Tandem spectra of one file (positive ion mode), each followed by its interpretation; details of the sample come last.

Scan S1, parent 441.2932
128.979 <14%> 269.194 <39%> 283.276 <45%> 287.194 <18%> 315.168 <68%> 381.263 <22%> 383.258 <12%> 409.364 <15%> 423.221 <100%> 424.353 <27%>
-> Composition C26H42NaO4+; not identified further. This ion alone may not settle the call. Eluted at 39.7 min.

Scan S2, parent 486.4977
91.053 <2%> [C7H7+] 212.235 <2%> [C14H30N+] 240.266 <2%> [C16H34N+] 394.436 <11%> [C27H56N+ (loss of C7H8)] 395.439 <2%> 486.497 <100%> [C34H64N+ precursor]
-> Likely formula C34H64N ([M]+, ion C34H64N+). Class: Benzene and substituted derivatives. Confidence 0.89. Eluted at 40.3 min.
Chance of each structure for C34H64N [M]+: benzyl-methyl-di(tridecyl)azanium, CCCCCCCCCCCCC[N+](C)(CCCCCCCCCCCCC)Cc1ccccc1 0.20; CCCCCCCCCCCCCC[N+](C)(CCCCCCCCCCCC)Cc1ccccc1 (in silico) 0.15; none of these 0.65

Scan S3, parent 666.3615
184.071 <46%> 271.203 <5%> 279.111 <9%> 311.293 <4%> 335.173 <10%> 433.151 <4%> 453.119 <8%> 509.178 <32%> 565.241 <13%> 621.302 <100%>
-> Precursor loses C2H7N to 621.302. Ranked ion formulas (unconfirmed): C29H57NNaO14+ (score 0.13, explains 68%). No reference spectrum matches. Eluted at 40.3 min.

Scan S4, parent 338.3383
95.085 <24%> [C7H11+] 97.100 <35%> [C7H13+] 109.100 <20%> [C8H13+] 111.116 <20%> [C8H15+] 114.090 <24%> [C6H12NO+] 121.100 <23%> [C9H13+] 135.115 <28%> [C10H15+] 149.131 <22%> [C11H17+ (loss of C11H27NO)] 303.302 <21%> [C22H39+ (loss of H2O + NH3)] 338.338 <100%> [C22H44NO+ precursor]
-> Likely formula C22H43NO ([M+H]+, ion C22H44NO+). Class: Fatty Acyls. Confidence 0.96. Eluted at 40.5 min.

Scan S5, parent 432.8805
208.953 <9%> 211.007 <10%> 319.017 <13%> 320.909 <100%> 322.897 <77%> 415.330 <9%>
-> Reads as inorganic or metal-containing ion. This scan alone may not settle the call. Confidence 0.78. Eluted at 40.5 min.

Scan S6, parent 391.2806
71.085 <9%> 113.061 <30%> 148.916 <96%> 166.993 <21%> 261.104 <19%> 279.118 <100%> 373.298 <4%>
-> Best ion formula, uncertain: C24H39O4+. Some main peaks are unassigned, so the spectrum may be mixed. Eluted at 40.6 min.

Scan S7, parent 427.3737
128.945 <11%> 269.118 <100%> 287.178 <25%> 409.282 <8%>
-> Composition C26H51O4+; not identified further. This scan alone may not settle the call. Some main peaks are unassigned, so the spectrum may be mixed. Eluted at 40.9 min.

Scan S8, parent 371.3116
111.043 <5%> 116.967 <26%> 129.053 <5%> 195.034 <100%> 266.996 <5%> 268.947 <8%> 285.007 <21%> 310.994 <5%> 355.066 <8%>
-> Best ion formula, uncertain: C22H43O4+. Some main peaks are unassigned, so the spectrum may be mixed. Eluted at 41.2 min.

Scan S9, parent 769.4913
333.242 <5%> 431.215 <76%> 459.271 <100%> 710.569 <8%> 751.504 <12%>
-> Best ion formula, uncertain: C40H75NaO10P+. This scan alone may not settle the call. Eluted at 41.8 min.

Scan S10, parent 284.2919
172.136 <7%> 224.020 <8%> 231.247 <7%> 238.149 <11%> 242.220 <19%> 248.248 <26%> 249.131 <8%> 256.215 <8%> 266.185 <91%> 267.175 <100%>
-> Best ion formula, uncertain: C18H38NO+. Some main peaks are unassigned, so the spectrum may be mixed. Eluted at 41.9 min.

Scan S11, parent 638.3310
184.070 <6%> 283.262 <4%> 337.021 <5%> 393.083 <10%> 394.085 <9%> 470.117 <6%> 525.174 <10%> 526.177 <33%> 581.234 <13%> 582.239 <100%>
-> Best ion formula, uncertain: C33H54NO7P2+. This ion alone may not settle the call. Some main peaks are unassigned, so the spectrum may be mixed. Eluted at 42.0 min.

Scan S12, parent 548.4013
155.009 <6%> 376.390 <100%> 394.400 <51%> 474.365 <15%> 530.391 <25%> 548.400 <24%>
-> Precursor loses H2O to 530.391. Ranked ion formulas (unconfirmed): C29H59NO6P+ (score 0.78, explains 100%); C31H54N3O5+ (score 0.15, explains 86%). The first would be C29H58NO6P as [M+H]+. If C29H59NO6P+: peaks explained: 530.391 C29H57NO5P+, 474.365 C26H53NO4P+, 394.400 C26H52NO+, 376.390 C26H50N+, 155.009 C3H8O5P+. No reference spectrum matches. Eluted at 42.2 min.

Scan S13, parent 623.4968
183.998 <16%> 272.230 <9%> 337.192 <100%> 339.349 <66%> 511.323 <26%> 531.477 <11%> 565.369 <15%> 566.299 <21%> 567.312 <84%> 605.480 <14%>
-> Best ion formula, uncertain: C39H68NaO4+. This ion alone may not settle the call. Some main peaks are unassigned, so the spectrum may be mixed. Eluted at 42.4 min.

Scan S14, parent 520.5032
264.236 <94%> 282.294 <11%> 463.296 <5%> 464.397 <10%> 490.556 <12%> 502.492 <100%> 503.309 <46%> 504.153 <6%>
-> Best ion formula, uncertain: C34H66NO2+. This scan alone may not settle the call. Some main peaks are unassigned, so the spectrum may be mixed. Eluted at 42.7 min.

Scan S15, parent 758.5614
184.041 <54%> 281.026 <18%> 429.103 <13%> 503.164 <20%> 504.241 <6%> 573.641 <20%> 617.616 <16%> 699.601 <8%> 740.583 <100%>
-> Best ion formula, uncertain: C42H81NO8P+. Some main peaks are unassigned, so the spectrum may be mixed. Eluted at 42.9 min.

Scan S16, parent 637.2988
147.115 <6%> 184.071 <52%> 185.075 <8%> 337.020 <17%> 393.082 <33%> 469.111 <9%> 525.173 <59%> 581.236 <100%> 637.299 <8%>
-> Precursor loses C4H8 to 581.236. Low-mass fragments fit 147.115 C11H15+. No confident formula. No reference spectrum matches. Eluted at 43.2 min.

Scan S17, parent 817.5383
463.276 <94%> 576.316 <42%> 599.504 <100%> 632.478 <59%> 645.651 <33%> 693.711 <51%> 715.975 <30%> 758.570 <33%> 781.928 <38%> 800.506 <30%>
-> Best ion formula, uncertain: C48H73N4O7+. This ion alone may not settle the call. Eluted at 43.4 min.

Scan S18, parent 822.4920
368.145 <20%> [C21H22NO5+] 369.136 <15%> [C14H25O11+] 382.162 <8%> 386.118 <15%> 586.356 <44%> 587.343 <100%> 604.376 <22%> [C31H56O11+•] 605.365 <43%> 766.477 <14%> [C42H70O12+•] 767.440 <41%>
-> Best ion formula, uncertain: C44H72NO13+. Confidence 0.58. Eluted at 43.4 min.

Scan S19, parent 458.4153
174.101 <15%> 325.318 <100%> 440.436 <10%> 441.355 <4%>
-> Composition C27H56NO4+; not identified further. This scan alone may not settle the call. Eluted at 43.5 min.

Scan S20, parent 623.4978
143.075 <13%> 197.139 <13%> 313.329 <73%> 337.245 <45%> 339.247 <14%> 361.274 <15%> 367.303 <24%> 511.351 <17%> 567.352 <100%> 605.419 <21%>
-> Composition C41H67O4+; not identified further. This scan alone may not settle the call. Some main peaks are unassigned, so the spectrum may be mixed. Eluted at 43.8 min.

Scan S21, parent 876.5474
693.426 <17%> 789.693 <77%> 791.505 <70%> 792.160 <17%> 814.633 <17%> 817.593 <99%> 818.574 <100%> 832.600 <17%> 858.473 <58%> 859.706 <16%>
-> Best ion formula, uncertain: C43H84NNaO13P+. This ion alone may not settle the call. Eluted at 44.8 min.

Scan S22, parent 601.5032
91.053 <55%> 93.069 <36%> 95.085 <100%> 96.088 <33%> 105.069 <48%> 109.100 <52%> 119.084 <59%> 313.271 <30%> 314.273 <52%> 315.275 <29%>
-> Low-mass fragments fit 119.084 C9H11+, 109.100 C8H13+, 105.069 C8H9+, 95.085 C7H11+, 93.069 C7H9+, 91.053 C7H7+. Often a marker: 91.053 (benzyl or tropylium); isomers are possible. No confident formula. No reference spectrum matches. Eluted at 45.0 min.

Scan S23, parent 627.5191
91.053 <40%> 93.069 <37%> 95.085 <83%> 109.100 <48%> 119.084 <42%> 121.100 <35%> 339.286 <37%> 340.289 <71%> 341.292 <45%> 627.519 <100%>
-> Low-mass fragments fit 121.100 C9H13+, 119.084 C9H11+, 109.100 C8H13+, 95.085 C7H11+, 93.069 C7H9+, 91.053 C7H7+. Often a marker: 91.053 (benzyl or tropylium); isomers are possible. No confident formula. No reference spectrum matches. Eluted at 45.9 min.

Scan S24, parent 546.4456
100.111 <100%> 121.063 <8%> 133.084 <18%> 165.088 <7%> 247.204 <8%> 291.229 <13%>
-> Ranked ion formulas (unconfirmed): C34H60NO4+ (score 0.51, explains 51%). If C34H60NO4+: fragment formulas: 291.229 C19H31O2+, 121.063 C8H9O+. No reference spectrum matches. Eluted at 46.8 min.

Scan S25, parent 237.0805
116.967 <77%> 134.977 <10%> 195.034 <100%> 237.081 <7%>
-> Likely calcium adduct ion: CaC8H21O3S+. Confidence 0.93. Eluted at 46.8 min.

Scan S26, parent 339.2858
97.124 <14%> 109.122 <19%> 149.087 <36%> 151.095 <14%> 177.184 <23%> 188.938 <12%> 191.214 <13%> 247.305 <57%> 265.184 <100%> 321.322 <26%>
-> Best ion formula, uncertain: C21H39O3+. This scan alone may not settle the call. Some main peaks are unassigned, so the spectrum may be mixed. Eluted at 47.3 min.

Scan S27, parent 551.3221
383.137 <31%> [C22H24O4P+ (loss of C12H24)] 439.198 <100%> [C26H32O4P+ (loss of C8H16)] 495.260 <15%> [C30H40O4P+ (loss of C4H8)]
-> Tentatively bis(2,4-ditert-butylphenyl) phenyl phosphate, CC(C)(C)c1ccc(OP(=O)(Oc2ccccc2)Oc2ccc(C(C)(C)C)cc2C(C)(C)C)c(C(C)(C)C)c1 (C34H47O4P, [M+H]+). Class: Organic phosphoric acids and derivatives. Confidence 0.55. Eluted at 47.5 min.
Chance of each structure for C34H47O4P [M+H]+: bis(2,4-ditert-butylphenyl) phenyl phosphate, CC(C)(C)c1ccc(OP(=O)(Oc2ccccc2)Oc2ccc(C(C)(C)C)cc2C(C)(C)C)c(C(C)(C)C)c1 0.55; none of these 0.45

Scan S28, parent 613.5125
91.053 <24%> [C7H7+] 93.069 <19%> [C7H9+] 95.085 <47%> [C7H11+] 105.069 <27%> [C8H9+] 109.100 <25%> [C8H13+] 119.084 <38%> [C9H11+] 133.100 <22%> [C10H13+] 203.177 <22%> [C15H23+] 327.286 <100%> [C20H39O3+] 613.510 <25%> [C40H69O4+ precursor]
-> Best ion formula, uncertain: C40H69O4+. Eluted at 48.2 min.

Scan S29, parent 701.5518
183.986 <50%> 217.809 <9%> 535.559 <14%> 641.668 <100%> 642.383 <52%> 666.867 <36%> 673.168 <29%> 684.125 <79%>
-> Composition C39H78N2O6P+; not identified further. This scan alone may not settle the call. Eluted at 48.6 min.

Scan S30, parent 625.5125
91.053 <14%> [C7H7+] 95.085 <28%> [C7H11+] 109.100 <19%> [C8H13+] 119.084 <22%> [C9H11+] 121.100 <17%> [C9H13+] 135.115 <15%> [C10H15+] 203.177 <17%> [C15H23+] 339.286 <92%> [C21H39O3+] 341.302 <21%> [C21H41O3+] 625.511 <100%> [C41H69O4+ precursor]
-> Best ion formula, uncertain: C41H69O4+. Confidence 0.76. Eluted at 48.7 min.

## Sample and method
Species: Homo sapiens
Instrument: LTQ Orbitrap Velos
Study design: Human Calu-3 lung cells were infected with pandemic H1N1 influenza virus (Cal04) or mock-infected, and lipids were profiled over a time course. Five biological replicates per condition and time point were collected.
Run details: time: 24 h; treatment: pandemic H1N1 influenza virus (Cal04); strain: Calu-3; extract: MPLEx chloroform/methanol, organic phase (lipids); method: lipidomics LC-MS/MS, positive mode, C18 column, LTQ Orbitrap Velos; material: cultured lung cells, lipid extract
Project: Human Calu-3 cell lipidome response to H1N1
